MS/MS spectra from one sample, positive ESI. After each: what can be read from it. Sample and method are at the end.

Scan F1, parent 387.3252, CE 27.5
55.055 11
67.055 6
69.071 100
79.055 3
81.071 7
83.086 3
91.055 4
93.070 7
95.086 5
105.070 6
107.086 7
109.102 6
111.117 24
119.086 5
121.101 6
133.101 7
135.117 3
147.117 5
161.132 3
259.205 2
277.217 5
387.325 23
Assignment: Best ion formula, uncertain: C26H43O2+.
Peaks: 55.055: C4H7+; 67.055: C5H7+; 69.071: C5H9+; 81.071: C6H9+; 93.070: C7H9+; 95.086: C7H11+; 105.070: C8H9+; 107.086: C8H11+; 109.102: C8H13+; 111.117: C8H15+; 119.086: C9H11+; 121.101: C9H13+; 133.101: C10H13+; 147.117: C11H15+; 277.217: C18H29O2+; 387.325: C26H43O2+ (precursor)

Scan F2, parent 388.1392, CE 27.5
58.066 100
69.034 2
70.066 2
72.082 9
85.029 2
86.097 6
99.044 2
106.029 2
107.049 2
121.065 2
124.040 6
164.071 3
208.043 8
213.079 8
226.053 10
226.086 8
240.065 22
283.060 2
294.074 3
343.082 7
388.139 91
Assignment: Fragments with one fitting formula: 124.040 C6H6NO2+, 86.097 C5H12N+. No formula scored well. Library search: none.

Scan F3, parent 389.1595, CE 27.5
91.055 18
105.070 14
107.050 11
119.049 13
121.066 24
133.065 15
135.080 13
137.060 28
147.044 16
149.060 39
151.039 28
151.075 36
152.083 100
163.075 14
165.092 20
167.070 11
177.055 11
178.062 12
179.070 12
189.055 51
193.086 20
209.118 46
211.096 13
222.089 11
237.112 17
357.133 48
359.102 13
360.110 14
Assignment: Neutral losses: CH4O to 357.133. Formula candidates: C21H25O7+ (score 0.88, explains 96%). Assuming C21H25O7+: assigned ions: 357.133 C20H21O6+, 237.112 C13H17O4+, 211.096 C11H15O4+, 209.118 C12H17O3+, 193.086 C11H13O3+, 189.055 C11H9O3+, 179.070 C10H11O3+, 177.055 C10H9O3+, 167.070 C9H11O3+, 165.092 C10H13O2+, 163.075 C10H11O2+, 151.075 C9H11O2+, 151.039 C8H7O3+, 149.060 C9H9O2+, 147.044 C9H7O2+, 137.060 C8H9O2+, 135.080 C9H11O+, 133.065 C9H9O+, 121.066 C8H9O+, 119.049 C8H7O+, 107.050 C7H7O+, 105.070 C8H9+, 91.055 C7H7+. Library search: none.

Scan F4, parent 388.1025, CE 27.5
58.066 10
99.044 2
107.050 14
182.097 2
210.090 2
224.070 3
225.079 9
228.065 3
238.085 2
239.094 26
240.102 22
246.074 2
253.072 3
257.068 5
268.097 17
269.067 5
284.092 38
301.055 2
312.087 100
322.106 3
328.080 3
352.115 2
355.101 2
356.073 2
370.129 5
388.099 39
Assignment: Likely formula C19H17NO8 ([M+H]+, ion C19H18NO8+).
Peaks: 58.066: C3H8N+; 107.050: C7H7O+; 239.094: C15H13NO2+•; 240.102: C15H14NO2+; 268.097: C16H14NO3+; 269.067: C12H13O7+; 284.092: C16H14NO4+; 312.087: C17H14NO5+; 388.099: C19H18NO8+ (precursor)

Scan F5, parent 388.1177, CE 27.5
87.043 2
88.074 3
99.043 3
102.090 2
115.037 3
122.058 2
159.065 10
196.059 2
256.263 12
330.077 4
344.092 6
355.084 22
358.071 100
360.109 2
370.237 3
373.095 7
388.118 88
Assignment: Likely formula C23H17NO5 ([M+H]+, ion C23H18NO5+).
Peaks: 330.077: C20H12NO4+; 344.092: C21H14NO4+; 355.084: C22H13NO4+•; 358.071: C21H12NO5+; 388.118: C23H18NO5+ (precursor)

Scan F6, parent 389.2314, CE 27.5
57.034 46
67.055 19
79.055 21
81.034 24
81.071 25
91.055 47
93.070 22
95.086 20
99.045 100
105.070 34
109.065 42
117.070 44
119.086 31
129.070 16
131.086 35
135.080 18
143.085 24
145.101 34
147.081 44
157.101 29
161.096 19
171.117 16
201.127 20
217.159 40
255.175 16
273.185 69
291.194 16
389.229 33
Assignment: Formula candidates: C23H33O5+ (score 0.70, explains 94%). Assuming C23H33O5+: fragments: 273.185 C18H25O2+, 255.175 C18H23O+, 217.159 C15H21O+, 201.127 C14H17O+, 171.117 C13H15+, 161.096 C11H13O+, 157.101 C12H13+, 147.081 C10H11O+, 145.101 C11H13+, 143.085 C11H11+, 135.080 C9H11O+, 131.086 C10H11+, 129.070 C10H9+, 119.086 C9H11+, 117.070 C9H9+, 109.065 C7H9O+, 105.070 C8H9+, 99.045 C5H7O2+, 95.086 C7H11+, 93.070 C7H9+, 91.055 C7H7+, 81.071 C6H9+, 81.034 C5H5O+, 79.055 C6H7+, 67.055 C5H7+, 57.034 C3H5O+. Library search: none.

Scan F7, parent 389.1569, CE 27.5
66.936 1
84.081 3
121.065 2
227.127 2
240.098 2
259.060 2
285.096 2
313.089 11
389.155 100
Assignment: Fragments with one fitting formula: 121.065 C8H9O+, 84.081 C5H10N+. No formula scored well. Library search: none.

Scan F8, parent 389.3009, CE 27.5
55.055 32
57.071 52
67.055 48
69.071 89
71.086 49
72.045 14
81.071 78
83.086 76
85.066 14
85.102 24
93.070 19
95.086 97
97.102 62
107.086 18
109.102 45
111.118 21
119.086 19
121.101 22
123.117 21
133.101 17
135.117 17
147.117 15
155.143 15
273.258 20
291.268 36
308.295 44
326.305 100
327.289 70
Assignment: Fragments with one fitting formula: 155.143 C10H19O+, 147.117 C11H15+, 135.117 C10H15+, 133.101 C10H13+, 123.117 C9H15+, 121.101 C9H13+, 119.086 C9H11+, 111.118 C8H15+, 109.102 C8H13+, 107.086 C8H11+, 97.102 C7H13+, 95.086 C7H11+, 93.070 C7H9+, 85.102 C6H13+, 85.066 C5H9O+, 83.086 C6H11+, 81.071 C6H9+, 72.045 C3H6NO+. No formula scored well. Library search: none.

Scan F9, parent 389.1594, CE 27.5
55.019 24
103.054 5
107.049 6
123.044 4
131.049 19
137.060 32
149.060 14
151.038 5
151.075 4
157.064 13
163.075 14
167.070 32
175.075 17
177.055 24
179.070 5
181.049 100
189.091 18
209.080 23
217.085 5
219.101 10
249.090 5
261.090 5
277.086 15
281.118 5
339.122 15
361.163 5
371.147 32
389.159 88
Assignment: Likely formula C21H24O7 ([M+H]+, ion C21H25O7+).
Peaks: 55.019: C3H3O+; 103.054: C8H7+; 107.049: C7H7O+; 123.044: C7H7O2+; 131.049: C9H7O+; 137.060: C8H9O2+; 149.060: C9H9O2+; 151.038: C8H7O3+; 151.075: C9H11O2+; 157.064: C11H9O+; 163.075: C10H11O2+; 167.070: C9H11O3+; 175.075: C11H11O2+; 177.055: C10H9O3+; 179.070: C10H11O3+; 181.049: C9H9O4+; 189.091: C12H13O2+; 219.101: C13H15O3+; 277.086: C18H13O3+; 281.118: C18H17O3+; 339.122: C20H19O5+; 389.159: C21H25O7+ (precursor)
Chance of each structure for C21H24O7 [M+H]+: Medioresil, COc1cc(C2OCC3C(c4cc(OC)c(O)c(OC)c4)OCC23)ccc1O 0.11; something else 0.89

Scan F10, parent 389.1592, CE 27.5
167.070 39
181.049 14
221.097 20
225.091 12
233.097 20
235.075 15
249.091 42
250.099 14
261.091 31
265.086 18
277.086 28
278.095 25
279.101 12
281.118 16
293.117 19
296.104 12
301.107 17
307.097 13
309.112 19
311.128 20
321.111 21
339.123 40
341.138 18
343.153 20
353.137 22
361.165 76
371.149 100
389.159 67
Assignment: Likely formula C21H24O7 ([M+H]+, ion C21H25O7+).
Peaks: 167.070: C9H11O3+; 181.049: C9H9O4+; 221.097: C16H13O+; 225.091: C15H13O2+; 250.099: C17H14O2+•; 261.091: C18H13O2+; 277.086: C18H13O3+; 278.095: C18H14O3+•; 279.101: C18H15O3+; 281.118: C18H17O3+; 293.117: C19H17O3+; 296.104: C18H16O4+•; 301.107: C17H17O5+; 307.097: C19H15O4+; 309.112: C19H17O4+; 311.128: C19H19O4+; 321.111: C20H17O4+; 339.123: C20H19O5+; 341.138: C20H21O5+; 343.153: C20H23O5+; 361.165: C20H25O6+; 371.149: C21H23O6+; 389.159: C21H25O7+ (precursor)

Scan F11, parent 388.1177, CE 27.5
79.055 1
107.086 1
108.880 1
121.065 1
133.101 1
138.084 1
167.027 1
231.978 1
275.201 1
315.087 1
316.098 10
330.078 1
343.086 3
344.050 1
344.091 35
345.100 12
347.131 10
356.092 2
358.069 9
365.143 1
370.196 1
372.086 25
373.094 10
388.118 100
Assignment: Formula candidates: C15H22N3O7S+ (score 0.15, explains 75%). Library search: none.

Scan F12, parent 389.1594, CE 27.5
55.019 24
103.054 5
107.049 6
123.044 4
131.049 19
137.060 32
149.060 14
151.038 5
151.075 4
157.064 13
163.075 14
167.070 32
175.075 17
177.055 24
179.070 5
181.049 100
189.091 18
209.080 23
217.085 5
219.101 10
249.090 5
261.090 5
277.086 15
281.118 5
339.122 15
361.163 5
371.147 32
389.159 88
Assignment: Likely formula C21H24O7 ([M+H]+, ion C21H25O7+).
Peaks: 55.019: C3H3O+; 103.054: C8H7+; 107.049: C7H7O+; 123.044: C7H7O2+; 131.049: C9H7O+; 137.060: C8H9O2+; 149.060: C9H9O2+; 151.038: C8H7O3+; 151.075: C9H11O2+; 157.064: C11H9O+; 163.075: C10H11O2+; 167.070: C9H11O3+; 175.075: C11H11O2+; 177.055: C10H9O3+; 179.070: C10H11O3+; 181.049: C9H9O4+; 189.091: C12H13O2+; 219.101: C13H15O3+; 277.086: C18H13O3+; 281.118: C18H17O3+; 339.122: C20H19O5+; 389.159: C21H25O7+ (precursor)
Chance of each structure for C21H24O7 [M+H]+: Medioresil, COc1cc(C2OCC3C(c4cc(OC)c(O)c(OC)c4)OCC23)ccc1O 0.11; something else 0.89

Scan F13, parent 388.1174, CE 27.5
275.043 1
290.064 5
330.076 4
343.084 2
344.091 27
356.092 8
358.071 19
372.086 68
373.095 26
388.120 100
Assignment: Neutral losses: CH4O to 356.092. Formula candidates: C23H18NO5+ (score 0.74, explains 81%). Assuming C23H18NO5+: peaks explained: 372.086 C22H14NO5+, 358.071 C21H12NO5+, 356.092 C22H14NO4+, 344.091 C21H14NO4+, 330.076 C20H12NO4+. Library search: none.

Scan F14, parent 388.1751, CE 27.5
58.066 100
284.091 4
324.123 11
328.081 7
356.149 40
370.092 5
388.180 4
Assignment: Best ion formula, uncertain: C21H26NO6+.
Peaks: 58.066: C3H8N+; 324.123: C19H18NO4+; 356.149: C20H22NO5+; 388.180: C21H26NO6+ (precursor)

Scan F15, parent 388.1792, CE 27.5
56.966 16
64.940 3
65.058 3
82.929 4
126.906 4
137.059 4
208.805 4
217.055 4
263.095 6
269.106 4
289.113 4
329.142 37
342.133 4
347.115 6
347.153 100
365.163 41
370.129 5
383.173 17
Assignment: Reads as calcium adduct ion (CaC17H33N2O3Cl+).

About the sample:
Organism listed for the study: Coptis chinensis
Mass spectrometer: Q Exactive
Data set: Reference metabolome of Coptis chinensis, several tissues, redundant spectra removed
